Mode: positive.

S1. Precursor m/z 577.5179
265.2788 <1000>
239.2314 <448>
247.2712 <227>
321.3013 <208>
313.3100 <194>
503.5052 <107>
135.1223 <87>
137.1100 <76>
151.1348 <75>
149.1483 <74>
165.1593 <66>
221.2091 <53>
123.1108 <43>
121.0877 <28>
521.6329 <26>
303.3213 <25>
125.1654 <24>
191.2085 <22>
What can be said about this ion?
The ion is C37H69O4+. This scan alone may not settle the call. Much of the strong signal is not assigned to this ion. It comes off at 1402 s.

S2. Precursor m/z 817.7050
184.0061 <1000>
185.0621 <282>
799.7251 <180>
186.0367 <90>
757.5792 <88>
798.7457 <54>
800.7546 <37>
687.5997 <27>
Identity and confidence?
Tentative composition C47H96N2O6P+. What was isolated is the M+2 isotope of that ion. It comes off at 1432 s.

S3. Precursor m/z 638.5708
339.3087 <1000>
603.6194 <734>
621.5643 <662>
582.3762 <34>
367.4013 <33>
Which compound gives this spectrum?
The ion is C39H76NO5+. This scan alone may not settle the call. Much of the strong signal is not assigned to this ion. It comes off at 1407 s.

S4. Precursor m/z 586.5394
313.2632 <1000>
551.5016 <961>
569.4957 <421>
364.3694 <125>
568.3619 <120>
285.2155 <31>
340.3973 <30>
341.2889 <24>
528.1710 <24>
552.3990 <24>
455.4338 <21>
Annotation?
The ion is C35H72NO5+. This scan alone may not settle the call. It comes off at 1403 s.

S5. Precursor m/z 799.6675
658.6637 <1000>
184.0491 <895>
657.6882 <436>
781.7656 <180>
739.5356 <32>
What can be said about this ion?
Likely formula C46H91N2O6P ([M+H]+, ion C46H92N2O6P+). This scan alone may not settle the call. It comes off at 1384 s.

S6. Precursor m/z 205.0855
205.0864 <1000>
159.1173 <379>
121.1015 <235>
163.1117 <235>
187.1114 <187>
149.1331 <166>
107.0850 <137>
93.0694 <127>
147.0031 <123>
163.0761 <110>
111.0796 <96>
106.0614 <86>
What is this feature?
The ion is C12H13O3+. This scan alone may not settle the call. It comes off at 1449 s.

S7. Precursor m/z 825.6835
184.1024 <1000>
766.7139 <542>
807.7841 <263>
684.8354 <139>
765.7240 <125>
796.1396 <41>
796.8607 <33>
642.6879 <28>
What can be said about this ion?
Tentative composition C48H94N2O6P+. This scan alone may not settle the call. It comes off at 1381 s.

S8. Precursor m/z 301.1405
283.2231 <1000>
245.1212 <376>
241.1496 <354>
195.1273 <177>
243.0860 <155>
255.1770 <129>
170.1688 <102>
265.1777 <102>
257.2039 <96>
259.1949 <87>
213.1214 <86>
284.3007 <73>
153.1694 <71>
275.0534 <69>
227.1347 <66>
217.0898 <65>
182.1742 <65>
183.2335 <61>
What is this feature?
The ion is C16H22NaO4+. Another ion of the same compound would help confirm this. Much of the strong signal is not assigned to this ion. It comes off at 1449 s.

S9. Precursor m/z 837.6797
778.6074 <1000> C44H86NNaO6P+ loss of C3H9N
654.6149 <724> C42H81NNaO2+ loss of C5H14NO4P
837.6740 <393> precursor
146.9820 <93> C2H5NaO4P+
653.6013 <40>
777.5942 <34>
632.6349 <26>
Annotation?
Likely the lipid SM 42:1;O2 (C47H95N2O6P, [M+Na]+). It comes off at 1433 s.

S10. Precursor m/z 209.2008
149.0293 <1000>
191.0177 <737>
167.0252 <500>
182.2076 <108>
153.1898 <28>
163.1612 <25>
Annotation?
Reads as siloxane background ion. This scan alone may not settle the call. It comes off at 1387 s.

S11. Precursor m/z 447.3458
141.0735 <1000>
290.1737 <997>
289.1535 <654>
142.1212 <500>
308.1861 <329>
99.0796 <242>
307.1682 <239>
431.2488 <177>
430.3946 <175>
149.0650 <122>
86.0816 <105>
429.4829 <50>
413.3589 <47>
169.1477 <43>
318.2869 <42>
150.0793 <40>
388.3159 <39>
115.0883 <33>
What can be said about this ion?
Tentative composition C28H47O4+. Much of the strong signal is not assigned to this ion. It comes off at 1388 s.

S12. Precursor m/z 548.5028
107.0490 <1000> C7H7O+
149.0597 <905> C9H9O2+
237.2212 <147> C16H29O+
135.1176 <141> C10H15+
167.0702 <140> C9H11O3+
163.1118 <129> C11H15O+
121.1012 <109> C9H13+
99.0440 <105> C5H7O2+
97.1009 <99> C7H13+
95.0854 <95> C7H11+
241.8689 <83>
382.0903 <69>
115.0752 <67> C6H11O2+
503.3486 <64>
137.1315 <63> C10H17+
280.2753 <63>
188.0547 <59>
509.7888 <59>
What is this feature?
Likely Irganox 1076, CCCCCCCCCCCCCCCCCCOC(=O)CCc1cc(C(C)(C)C)c(O)c(C(C)(C)C)c1 or a close isomer (C35H62O3, [M+NH4]+). It comes off at 1412 s.
Structure candidates for C35H62O3 [M+NH4]+, most likely first: Irganox 1076, CCCCCCCCCCCCCCCCCCOC(=O)CCc1cc(C(C)(C)C)c(O)c(C(C)(C)C)c1 0.29; hexacosyl 3-(4-hydroxyphenyl)propanoate, CCCCCCCCCCCCCCCCCCCCCCCCCCOC(=O)CCc1ccc(O)cc1 0.23; not listed 0.48

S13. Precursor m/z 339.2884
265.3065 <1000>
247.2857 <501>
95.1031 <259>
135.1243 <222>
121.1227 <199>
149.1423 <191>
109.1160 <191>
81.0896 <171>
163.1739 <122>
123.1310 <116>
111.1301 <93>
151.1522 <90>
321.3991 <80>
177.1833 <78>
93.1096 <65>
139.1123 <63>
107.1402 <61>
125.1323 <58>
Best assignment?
The ion is C21H39O3+. This scan alone may not settle the call. Much of the strong signal is not assigned to this ion. It comes off at 1404 s.

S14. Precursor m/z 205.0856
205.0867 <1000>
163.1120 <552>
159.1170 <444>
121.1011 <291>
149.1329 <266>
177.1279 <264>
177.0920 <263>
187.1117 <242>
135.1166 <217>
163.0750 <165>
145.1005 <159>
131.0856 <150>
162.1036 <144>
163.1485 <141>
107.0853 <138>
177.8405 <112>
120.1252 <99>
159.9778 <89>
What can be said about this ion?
The ion is C12H13O3+. This scan alone may not settle the call. It comes off at 1387 s.

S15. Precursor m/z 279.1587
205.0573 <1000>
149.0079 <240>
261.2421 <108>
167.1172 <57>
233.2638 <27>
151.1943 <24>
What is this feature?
The ion is C16H23O4+. This scan alone may not settle the call. Much of the strong signal is not assigned to this ion. It comes off at 1459 s.

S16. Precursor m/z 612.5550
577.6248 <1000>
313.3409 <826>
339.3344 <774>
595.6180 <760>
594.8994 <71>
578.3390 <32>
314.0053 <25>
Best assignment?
Tentative composition C37H74NO5+. This scan alone may not settle the call. Much of the strong signal is not assigned to this ion. It comes off at 1402 s.

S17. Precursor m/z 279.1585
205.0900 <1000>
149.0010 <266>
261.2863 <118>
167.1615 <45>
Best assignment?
The ion is C16H23O4+. This scan alone may not settle the call. Much of the strong signal is not assigned to this ion. It comes off at 1409 s.

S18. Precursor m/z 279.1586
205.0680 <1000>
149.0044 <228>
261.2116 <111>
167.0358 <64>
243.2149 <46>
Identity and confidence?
The ion is C16H23O4+. This scan alone may not settle the call. Much of the strong signal is not assigned to this ion. It comes off at 1379 s.

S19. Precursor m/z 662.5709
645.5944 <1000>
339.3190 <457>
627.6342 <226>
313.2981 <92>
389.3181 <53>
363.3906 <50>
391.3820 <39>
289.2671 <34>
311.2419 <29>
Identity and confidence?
Tentative composition C41H76NO5+. Much of the strong signal is not assigned to this ion. It comes off at 1391 s.

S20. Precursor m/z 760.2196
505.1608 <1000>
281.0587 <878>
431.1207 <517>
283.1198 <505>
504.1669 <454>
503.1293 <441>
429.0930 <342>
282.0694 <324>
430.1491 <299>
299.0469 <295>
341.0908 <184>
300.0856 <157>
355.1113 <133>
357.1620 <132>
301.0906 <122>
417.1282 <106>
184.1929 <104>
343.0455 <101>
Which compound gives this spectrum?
Reads as siloxane background ion. This scan alone may not settle the call. It comes off at 1374 s.

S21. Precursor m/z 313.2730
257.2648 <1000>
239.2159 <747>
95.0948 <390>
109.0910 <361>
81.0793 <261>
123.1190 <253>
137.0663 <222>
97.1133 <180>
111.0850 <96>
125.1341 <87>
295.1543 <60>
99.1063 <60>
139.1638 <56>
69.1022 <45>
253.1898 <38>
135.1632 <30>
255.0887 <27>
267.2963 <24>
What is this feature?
Tentative composition C19H37O3+. This scan alone may not settle the call. Much of the strong signal is not assigned to this ion. It comes off at 1409 s.

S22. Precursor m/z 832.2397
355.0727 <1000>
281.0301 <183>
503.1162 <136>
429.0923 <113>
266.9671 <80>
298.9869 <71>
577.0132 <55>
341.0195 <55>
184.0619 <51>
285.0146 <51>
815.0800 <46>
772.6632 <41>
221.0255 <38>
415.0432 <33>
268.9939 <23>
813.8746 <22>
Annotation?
Reads as siloxane background ion. This scan alone may not settle the call. It comes off at 1423 s.

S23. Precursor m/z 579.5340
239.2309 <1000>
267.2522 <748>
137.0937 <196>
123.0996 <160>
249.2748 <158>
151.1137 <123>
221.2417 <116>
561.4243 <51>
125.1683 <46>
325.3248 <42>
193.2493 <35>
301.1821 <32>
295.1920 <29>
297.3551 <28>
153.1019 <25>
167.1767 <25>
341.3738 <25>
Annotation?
The ion is C37H71O4+. This scan alone may not settle the call. It comes off at 1459 s.

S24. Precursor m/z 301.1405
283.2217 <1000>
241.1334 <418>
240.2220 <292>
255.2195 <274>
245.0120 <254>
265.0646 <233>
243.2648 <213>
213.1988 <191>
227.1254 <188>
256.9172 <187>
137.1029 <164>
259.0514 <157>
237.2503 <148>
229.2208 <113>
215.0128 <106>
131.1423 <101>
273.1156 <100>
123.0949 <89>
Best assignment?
Tentative composition C16H22NaO4+. This scan alone may not settle the call. Much of the strong signal is not assigned to this ion. It comes off at 1426 s.

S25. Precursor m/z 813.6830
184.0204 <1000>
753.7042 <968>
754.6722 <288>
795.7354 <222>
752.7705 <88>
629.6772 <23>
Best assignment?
Tentative composition C47H94N2O6P+. This scan alone may not settle the call. It comes off at 1425 s.

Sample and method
Species: Homo sapiens
MS platform: LTQ Orbitrap Velos
Sample: treatment: mock infection (no virus); method: lipidomics LC-MS/MS positive mode, LTQ Orbitrap Velos; time: 24 h; material: hepatocarcinoma cell line cells; extract: chloroform/methanol lipid phase (MPLEx)
Data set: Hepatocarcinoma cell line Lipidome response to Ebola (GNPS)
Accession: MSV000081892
